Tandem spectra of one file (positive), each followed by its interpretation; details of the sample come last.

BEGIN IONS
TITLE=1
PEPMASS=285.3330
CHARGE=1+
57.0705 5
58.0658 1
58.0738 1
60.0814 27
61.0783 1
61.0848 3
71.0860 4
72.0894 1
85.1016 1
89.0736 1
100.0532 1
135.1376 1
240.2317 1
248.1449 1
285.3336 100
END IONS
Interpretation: C19H42N+; most likely C19H42N as [M]+. No structure assigned. Likely class: Organonitrogen compounds. What was isolated is the M+1 isotope of that ion. Confidence 0.92. RT = 0.4 min Energy setting: 35.

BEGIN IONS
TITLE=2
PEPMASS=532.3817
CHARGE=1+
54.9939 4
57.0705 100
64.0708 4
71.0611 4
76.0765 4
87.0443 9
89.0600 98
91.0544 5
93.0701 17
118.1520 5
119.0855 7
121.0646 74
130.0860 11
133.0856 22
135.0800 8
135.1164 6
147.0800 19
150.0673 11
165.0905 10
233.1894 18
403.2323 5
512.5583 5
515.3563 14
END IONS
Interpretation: Neutral losses: NH3 to 515.3563. Peaks explained: 233.1894 C16H25O+, 147.0800 C10H11O+, 121.0646 C8H9O+, 57.0705 C4H9+. Tentatively CC(C)(C)CC(C)(C)c1ccc(OCCOCCOCCOCCOCCOCCOCCO)cc1 or a related isomer (C28H50O8, [M+NH4]+). Likely class: Benzene and substituted derivatives. Confidence 0.52. RT = 0.8 min Energy setting: 35.
Possible structures for C28H50O8 [M+NH4]+ (probability): CC(C)(C)CC(C)(C)c1ccc(OCCOCCOCCOCCOCCOCCOCCO)cc1 43%; other 57%

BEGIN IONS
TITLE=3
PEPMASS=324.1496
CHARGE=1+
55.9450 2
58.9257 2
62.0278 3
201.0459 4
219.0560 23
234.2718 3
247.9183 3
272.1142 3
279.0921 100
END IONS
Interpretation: Neutral losses: C2H7N to 279.0921. Best ion formula, uncertain: C20H23NOP+. Confidence 0.59. RT = 2.0 min Energy setting: 35.

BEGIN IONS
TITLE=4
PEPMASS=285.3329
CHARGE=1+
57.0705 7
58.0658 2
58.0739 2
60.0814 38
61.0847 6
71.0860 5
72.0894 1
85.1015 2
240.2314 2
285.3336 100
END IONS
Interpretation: Best ion formula, uncertain: C19H42N+. What was isolated is the M+1 isotope of that ion. Confidence 0.85. RT = 2.0 min Energy setting: 35.

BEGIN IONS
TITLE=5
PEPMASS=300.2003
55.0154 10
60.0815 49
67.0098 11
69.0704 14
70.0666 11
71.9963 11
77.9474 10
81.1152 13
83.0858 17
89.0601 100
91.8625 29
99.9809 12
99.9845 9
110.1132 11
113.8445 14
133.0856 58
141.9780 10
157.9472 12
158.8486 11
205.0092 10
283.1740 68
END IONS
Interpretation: Neutral losses: NH3 to 283.1740. The ion is C12H30NO7+. Likely class: Organooxygen compounds. A better scan would help confirm this. Confidence 0.98. The spectrum may be mixed. RT = 2.1 min Energy setting: 35.

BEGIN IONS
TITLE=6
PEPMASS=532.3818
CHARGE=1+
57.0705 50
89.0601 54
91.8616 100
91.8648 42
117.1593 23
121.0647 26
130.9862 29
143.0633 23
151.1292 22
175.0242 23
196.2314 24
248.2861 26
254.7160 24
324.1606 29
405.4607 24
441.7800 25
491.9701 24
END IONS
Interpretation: No confident match or formula. RT = 2.3 min Energy setting: 35.

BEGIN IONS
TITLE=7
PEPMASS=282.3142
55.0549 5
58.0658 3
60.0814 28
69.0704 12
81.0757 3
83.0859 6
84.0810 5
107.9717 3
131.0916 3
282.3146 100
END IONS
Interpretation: Main product ions: 84.0810 C5H10N+, 83.0859 C6H11+, 69.0704 C5H9+, 60.0814 C3H10N+. C19H40N+; most likely C19H40N as [M]+. No structure assigned. Confidence 0.86. RT = 3.2 min Energy setting: 35.
Possible structures for C19H40N [M]+ (probability): [(Z)-hexadec-9-enyl]-trimethylazanium, CCCCCCC=CCCCCCCCC[N+](C)(C)C 30%; other 70%

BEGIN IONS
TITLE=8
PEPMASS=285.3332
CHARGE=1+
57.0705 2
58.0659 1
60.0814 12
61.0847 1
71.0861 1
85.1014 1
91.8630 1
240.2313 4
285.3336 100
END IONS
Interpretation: C19H42N+; most likely C19H42N as [M]+. No structure assigned. Likely class: Organonitrogen compounds. What was isolated is the M+1 isotope of that ion. Confidence 0.90. RT = 3.4 min Energy setting: 35.

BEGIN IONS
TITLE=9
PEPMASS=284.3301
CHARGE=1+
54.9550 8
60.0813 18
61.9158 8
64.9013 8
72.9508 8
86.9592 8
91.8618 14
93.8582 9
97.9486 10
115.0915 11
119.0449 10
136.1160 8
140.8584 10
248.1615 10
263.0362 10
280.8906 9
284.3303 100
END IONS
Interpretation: Best ion formula, uncertain: C19H42N+. RT = 6.0 min Energy setting: 35.

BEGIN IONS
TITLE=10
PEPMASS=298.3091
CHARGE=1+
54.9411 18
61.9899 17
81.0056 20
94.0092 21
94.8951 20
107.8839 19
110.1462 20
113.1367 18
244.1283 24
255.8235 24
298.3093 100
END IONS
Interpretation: Best ion formula, uncertain: C19H40NO+. A better scan would help confirm this. Much of the strong signal is not assigned to this ion. RT = 12.7 min Energy setting: 35.

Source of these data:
Mass spectrometer: Thermo Q Exactive Orbitrap
Run type: blank
Method: HILIC, positive ion mode
Project: Metabolomic analysis of Axon Regeneration in Xenopus laevis Tectum
